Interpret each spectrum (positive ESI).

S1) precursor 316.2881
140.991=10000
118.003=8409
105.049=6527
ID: Ion formula probably C18H38NO3+. Retention time: 0.4 min.

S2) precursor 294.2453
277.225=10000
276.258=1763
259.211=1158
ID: Ion formula probably C18H32NO2+. Some main peaks are unassigned, so the spectrum may be mixed. Retention time: 0.1 min.

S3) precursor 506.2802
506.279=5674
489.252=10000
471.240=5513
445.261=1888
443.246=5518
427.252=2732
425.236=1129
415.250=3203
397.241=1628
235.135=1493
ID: Mass differences fit NH3 to 489.252. Tentative formulas, best first: C27H40NO8+, score 0.78. The first would be C27H36O8 as [M+NH4]+. If C27H40NO8+: fragments: 489.252 C27H37O8+, 471.240 C27H35O7+, 445.261 C26H37O6+, 443.246 C26H35O6+, 427.252 C26H35O5+, 425.236 C26H33O5+, 415.250 C25H35O5+, 397.241 C25H33O4+, 235.135 C14H19O3+. Retention time: 1.0 min.

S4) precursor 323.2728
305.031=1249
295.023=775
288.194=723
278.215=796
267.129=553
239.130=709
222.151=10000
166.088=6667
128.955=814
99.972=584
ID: Tentative formulas, best first: C19H35N2O2+, score 0.27. Retention time: 0.2 min.

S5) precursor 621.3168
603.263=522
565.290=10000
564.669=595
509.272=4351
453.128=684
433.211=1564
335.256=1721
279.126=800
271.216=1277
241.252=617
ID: Likely formula C33H50O7P2 ([M+H]+, ion C33H51O7P2+). Class: Benzene and substituted derivatives. A better scan would help confirm this. (p = 0.89). Retention time: 1.0 min.
Peaks: 433.211 C24H35O3P2+ | 453.128 C21H27O7P2+ | 565.290 C30H47O6P2+ (C3H4O lost)
Structure candidates for C33H50O7P2 [M+H]+, most likely first: 0.29 CC(C)(C)c1ccc(OP2OCC3(CO2)COP(=O)(Oc2ccc(C(C)(C)C)cc2C(C)(C)C)OC3)c(C(C)(C)C)c1 | 0.03 CC(C)(C)c1ccc(OP2(=O)OCC3(CO2)COP(=O)(c2ccc(C(C)(C)C)cc2C(C)(C)C)OC3)c(C(C)(C)C)c1 (in silico) | 0.68 other

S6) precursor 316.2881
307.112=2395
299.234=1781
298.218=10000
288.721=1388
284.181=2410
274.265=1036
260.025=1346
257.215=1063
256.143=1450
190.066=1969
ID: Ion formula probably C18H38NO3+. Some main peaks are unassigned, so the spectrum may be mixed. Retention time: 1.5 min.

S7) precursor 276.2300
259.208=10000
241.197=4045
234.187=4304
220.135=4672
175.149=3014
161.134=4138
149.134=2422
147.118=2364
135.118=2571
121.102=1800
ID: No confident match or formula. Retention time: 0.1 min.

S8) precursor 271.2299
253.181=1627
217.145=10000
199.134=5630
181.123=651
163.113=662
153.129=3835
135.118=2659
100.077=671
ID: By mass alone: 153.129 C10H17O+. Retention time: 0.5 min.

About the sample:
Organism or sample type: Mus musculus
Instrument: LTQ Orbitrap Velos
Preparation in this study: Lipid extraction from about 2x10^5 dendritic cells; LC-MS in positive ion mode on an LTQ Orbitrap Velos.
Treatment: untreated
Material: dendritic cells
Method: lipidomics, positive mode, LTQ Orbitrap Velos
Time: 0 h
Dataset: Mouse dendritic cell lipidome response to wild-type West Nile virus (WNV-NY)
Keywords: omics, proteomics, West Nile virus
Accession: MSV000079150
